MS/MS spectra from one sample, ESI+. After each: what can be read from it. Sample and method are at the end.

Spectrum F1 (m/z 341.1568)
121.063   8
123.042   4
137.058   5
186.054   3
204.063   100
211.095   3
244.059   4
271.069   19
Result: Tentative formulas, best first: C15H26NaO7+ (66% of fragment height). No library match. tR 566 s.

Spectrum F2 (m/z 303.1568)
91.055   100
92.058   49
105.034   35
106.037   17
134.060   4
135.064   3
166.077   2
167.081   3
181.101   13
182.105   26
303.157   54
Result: Low-mass fragments fit 91.055 C7H7+. Formula: undetermined. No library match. tR 610 s.

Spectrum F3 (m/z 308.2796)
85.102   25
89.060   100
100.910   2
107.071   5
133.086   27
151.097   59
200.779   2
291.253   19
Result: Peaks explained: 151.097 C6H15O4+, 107.071 C4H11O3+, 85.102 C6H13+. Tentatively 2-[2-(2-decoxyethoxy)ethoxy]ethanol, CCCCCCCCCCOCCOCCOCCO or a related isomer (C16H34O4, [M+NH4]+). Class: Organooxygen compounds. tR 621 s.
Candidates for C16H34O4 [M+NH4]+, with the chance of each: 2-[2-(2-decoxyethoxy)ethoxy]ethanol, CCCCCCCCCCOCCOCCOCCO: 56%; 2-[2-[2-(8-methylnonoxy)ethoxy]ethoxy]ethanol, CC(C)CCCCCCCOCCOCCOCCO: 11%; none of these: 33%

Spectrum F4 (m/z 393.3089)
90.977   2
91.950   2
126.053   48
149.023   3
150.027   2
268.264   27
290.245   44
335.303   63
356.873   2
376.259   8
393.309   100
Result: Fragment formulas: 335.303 C19H40N2NaO+, 290.245 C17H33NNaO+, 268.264 C17H34NO+, 126.053 C4H9NNaO2+. Likely Myristamidopropyl betaine, CCCCCCCCCCCCCC(=O)NCCC[N+](C)(C)CC(=O)[O-] or a close isomer (C21H42N2O3, [M+Na]+). Class: Carboxylic acids and derivatives. tR 577 s.
Candidates for C21H42N2O3 [M+Na]+, with the chance of each: Myristamidopropyl betaine, CCCCCCCCCCCCCC(=O)NCCC[N+](C)(C)CC(=O)[O-]: 74%; none of these: 26%

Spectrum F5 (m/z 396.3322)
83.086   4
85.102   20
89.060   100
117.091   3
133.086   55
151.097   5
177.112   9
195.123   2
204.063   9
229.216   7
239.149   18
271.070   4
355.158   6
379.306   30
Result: Losses from the precursor: NH3 to 379.306. Tentatively 2-[2-[2-[2-(2-decoxyethoxy)ethoxy]ethoxy]ethoxy]ethanol, CCCCCCCCCCOCCOCCOCCOCCOCCO or a related isomer (C20H42O6, [M+NH4]+). Class: Organooxygen compounds. tR 619 s.
Candidates for C20H42O6 [M+NH4]+, with the chance of each: 2-[2-[2-[2-(2-decoxyethoxy)ethoxy]ethoxy]ethoxy]ethanol, CCCCCCCCCCOCCOCCOCCOCCOCCO: 51%; CCCCC(C)CCCCOCCOCCOCCOCCOCCO: 6%; CCCCCCC(C)CCOCCOCCOCCOCCOCCO: 5%; CC(C)CCCCCCCOCCOCCOCCOCCOCCO: 4%; CCCCCC(C)CCCOCCOCCOCCOCCOCCO: 4%; none of these: 30%

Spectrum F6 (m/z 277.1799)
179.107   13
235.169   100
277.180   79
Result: Losses from the precursor: C2H2O to 235.169. Main product ions: 235.169 C15H23O2+, 179.107 C11H15O2+. C17H25O3+; most likely C17H24O3 as [M+H]+. No structure assigned. tR 624 s.
Candidates for C17H24O3 [M+H]+, with the chance of each: (3,6-ditert-butyl-2-formylphenyl) acetate, CC(=O)Oc1c(C(C)(C)C)ccc(C(C)(C)C)c1C=O: 9%; (2,6-ditert-butyl-4-formylphenyl) acetate, CC(=O)Oc1c(C(C)(C)C)cc(C=O)cc1C(C)(C)C: 4%; CC(=O)OC=C1C=C(C(C)(C)C)C(=O)C(C(C)(C)C)=C1: 3%; none of these: 84%

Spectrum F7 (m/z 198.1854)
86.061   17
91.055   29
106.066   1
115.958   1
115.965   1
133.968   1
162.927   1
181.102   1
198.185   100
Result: Peaks explained: 91.055 C7H7+, 86.061 C4H8NO+. A weak lead: FA 11:1 amide of methylamine, C12H23NO, [M+H]+. tR 579 s.

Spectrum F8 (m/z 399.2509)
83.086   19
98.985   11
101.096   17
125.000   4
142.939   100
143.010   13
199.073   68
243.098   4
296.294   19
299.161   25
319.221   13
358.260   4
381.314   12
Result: Main product ions: 299.161 C12H28O6P+, 199.073 C6H16O5P+, 101.096 C6H13O+, 83.086 C6H11+. Composition C18H40O7P+; not identified further. Class: Organic phosphoric acids and derivatives. tR 625 s.

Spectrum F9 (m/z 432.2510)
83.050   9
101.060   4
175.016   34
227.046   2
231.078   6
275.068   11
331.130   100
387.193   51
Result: Losses from the precursor: C2H7N to 387.193. Tentative formulas, best first: C21H39NO6P+ (96% of fragment height). If C21H39NO6P+: main product ions: 387.193 C19H32O6P+, 331.130 C15H24O6P+. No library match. tR 572 s.

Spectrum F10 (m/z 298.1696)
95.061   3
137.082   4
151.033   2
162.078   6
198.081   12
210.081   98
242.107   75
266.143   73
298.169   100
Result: Losses from the precursor: CH4O to 266.143, C4H8 to 242.107. Formula: undetermined. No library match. tR 604 s.

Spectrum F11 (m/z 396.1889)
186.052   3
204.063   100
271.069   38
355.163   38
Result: Assigned ions: 355.163 C18H24N2NaO4+, 271.069 C12H12N2NaO4+, 204.063 C9H11NNaO3+. Best ion formula, uncertain: C20H27N3NaO4+. tR 585 s.

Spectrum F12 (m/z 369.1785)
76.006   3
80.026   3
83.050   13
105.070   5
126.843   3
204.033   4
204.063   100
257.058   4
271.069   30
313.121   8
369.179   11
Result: Low-mass fragments fit 83.050 C5H7O+. Formula: undetermined. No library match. tR 603 s.

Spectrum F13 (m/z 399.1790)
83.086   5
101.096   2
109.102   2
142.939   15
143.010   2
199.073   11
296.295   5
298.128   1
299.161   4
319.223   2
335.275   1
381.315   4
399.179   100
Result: Fragment formulas: 199.073 C11H12NaO2+, 143.010 C7H4NaO2+, 109.102 C8H13+, 101.096 C6H13O+, 83.086 C6H11+. Best ion formula, uncertain: C21H28NaO6+. tR 626 s.

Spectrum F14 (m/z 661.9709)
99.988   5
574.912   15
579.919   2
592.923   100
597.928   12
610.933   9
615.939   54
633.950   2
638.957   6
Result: Reads as inorganic or metal-containing ion. tR 592 s.

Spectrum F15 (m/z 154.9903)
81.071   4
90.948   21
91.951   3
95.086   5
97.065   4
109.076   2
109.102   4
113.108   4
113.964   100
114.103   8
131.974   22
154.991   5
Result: Reads as iron adduct ion (FeC4H7N2O+). tR 625 s.

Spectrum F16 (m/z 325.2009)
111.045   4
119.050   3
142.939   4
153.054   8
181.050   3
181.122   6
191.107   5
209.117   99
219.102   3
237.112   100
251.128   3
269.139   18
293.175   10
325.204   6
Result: Losses from the precursor: C4H8 to 269.139. Fragments: 293.175 C17H25O4+, 269.139 C14H21O5+, 237.112 C13H17O4+, 209.117 C12H17O3+. C18H29O5+; most likely C18H28O5 as [M+H]+. No structure assigned. tR 604 s.

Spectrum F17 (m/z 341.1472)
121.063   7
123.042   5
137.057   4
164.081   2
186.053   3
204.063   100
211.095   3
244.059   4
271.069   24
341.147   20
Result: Assigned ions: 271.069 C12H12N2NaO4+, 204.063 C9H11NNaO3+. Tentatively CCC(C)(C)c1cc(NC(=O)c2c(OC)cccc2OC)on1 or a related isomer (C17H22N2O4, [M+Na]+). Class: Benzene and substituted derivatives. tR 566 s.
Candidates for C17H22N2O4 [M+Na]+, with the chance of each: CCC(C)(C)c1cc(NC(=O)c2c(OC)cccc2OC)on1: 18%; none of these: 82%

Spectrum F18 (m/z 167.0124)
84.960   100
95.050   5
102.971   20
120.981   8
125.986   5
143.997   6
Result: Reads as calcium adduct ion (CaC5H7N2O2+). tR 584 s.

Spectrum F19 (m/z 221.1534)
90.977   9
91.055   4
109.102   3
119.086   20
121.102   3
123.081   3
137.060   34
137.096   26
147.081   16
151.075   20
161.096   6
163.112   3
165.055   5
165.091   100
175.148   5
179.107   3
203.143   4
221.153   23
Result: Losses from the precursor: C4H8 to 165.091. Assigned ions: 165.091 C10H13O2+, 151.075 C9H11O2+, 147.081 C10H11O+, 137.096 C9H13O+, 137.060 C8H9O2+, 119.086 C9H11+. [M+H]+ of C14H20O2; best candidate, uncertain: 2,6-Di-tert-butyl-1,4-benzoquinone, CC(C)(C)C1=CC(=O)C=C(C(C)(C)C)C1=O. tR 610 s.
Candidates for C14H20O2 [M+H]+, with the chance of each: 2,6-Di-tert-butyl-1,4-benzoquinone, CC(C)(C)C1=CC(=O)C=C(C(C)(C)C)C1=O: 63%; CC(C)(C)C1=CC(=O)C(C(C)(C)C)=CC1=O: 7%; 2,2,5,7,8-Pentamethyl-6-chromanol, Cc1c(C)c2c(c(C)c1O)CCC(C)(C)O2: 6%; 2,6-di(butan-2-yl)cyclohexa-2,5-diene-1,4-dione, CCC(C)C1=CC(=O)C=C(C(C)CC)C1=O: 4%; none of these: 20%

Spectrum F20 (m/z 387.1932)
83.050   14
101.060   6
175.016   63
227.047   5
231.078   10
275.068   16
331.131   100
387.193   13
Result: Losses from the precursor: C4H8 to 331.131. Best ion formula, uncertain: C21H27N2O5+. tR 572 s.

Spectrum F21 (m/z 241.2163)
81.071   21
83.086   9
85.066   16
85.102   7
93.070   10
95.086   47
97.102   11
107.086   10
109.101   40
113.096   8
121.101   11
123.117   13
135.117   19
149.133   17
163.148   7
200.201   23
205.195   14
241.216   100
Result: Losses from the precursor: 2 H2O to 205.195. Fragments: 109.101 C8H13+, 95.086 C7H11+. C15H29O2+; most likely C15H28O2 as [M+H]+. No structure assigned. tR 622 s.

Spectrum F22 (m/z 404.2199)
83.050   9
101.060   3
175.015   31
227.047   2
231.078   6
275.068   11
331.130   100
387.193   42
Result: Reads as metal adduct ion. tR 572 s.

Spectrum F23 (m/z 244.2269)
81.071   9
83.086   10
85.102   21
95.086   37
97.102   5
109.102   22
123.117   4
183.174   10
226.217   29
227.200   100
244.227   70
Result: Losses from the precursor: NH3 to 227.200, H2O to 226.217. Peaks explained: 227.200 C14H27O2+, 226.217 C14H28NO+, 95.086 C7H11+. Tentatively N-lauroylethanolamine, CCCCCCCCCCCC(=O)NCCO or a related isomer (C14H29NO2, [M+H]+). Class: Organonitrogen compounds. tR 587 s.
Candidates for C14H29NO2 [M+H]+, with the chance of each: N-lauroylethanolamine, CCCCCCCCCCCC(=O)NCCO: 52%; N-(3-hydroxypropyl)undecanamide, CCCCCCCCCCC(=O)NCCCO: 11%; 2-aminoethyl dodecanoate, CCCCCCCCCCCC(=O)OCCN: 5%; none of these: 32%

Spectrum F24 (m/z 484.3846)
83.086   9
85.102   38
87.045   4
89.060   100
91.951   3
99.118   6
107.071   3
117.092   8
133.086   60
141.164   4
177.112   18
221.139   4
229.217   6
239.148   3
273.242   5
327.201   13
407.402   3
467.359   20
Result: Losses from the precursor: NH3 to 467.359. Fragment formulas: 133.086 C6H13O3+, 89.060 C4H9O2+. Tentatively CCCCCCCCCCOCCOCCOCCOCCOCCOCCOCCO or a related isomer (C24H50O8, [M+NH4]+). Class: Organooxygen compounds. tR 606 s.
Candidates for C24H50O8 [M+NH4]+, with the chance of each: CCCCCCCCCCOCCOCCOCCOCCOCCOCCOCCO: 66%; none of these: 34%

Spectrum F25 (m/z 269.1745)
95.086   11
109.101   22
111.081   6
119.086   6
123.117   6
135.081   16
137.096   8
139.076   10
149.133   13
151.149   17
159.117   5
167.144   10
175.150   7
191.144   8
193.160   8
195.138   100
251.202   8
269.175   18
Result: Assigned ions: 195.138 C12H19O2+, 109.101 C8H13+. C15H25O4+; most likely C15H24O4 as [M+H]+. No structure assigned. tR 589 s.

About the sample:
Instrument: Q Exactive
Preparation in this study: Xenobiotic standards mixture at 100 ng/mL analysed by LC-MS/MS on a Q Exactive.
Method: Q Exactive LC-MS/MS
Dose: 100 ng/mL
Run type: standard
Data set: SIRIUS-Test-Set-Xenbiotic Standards
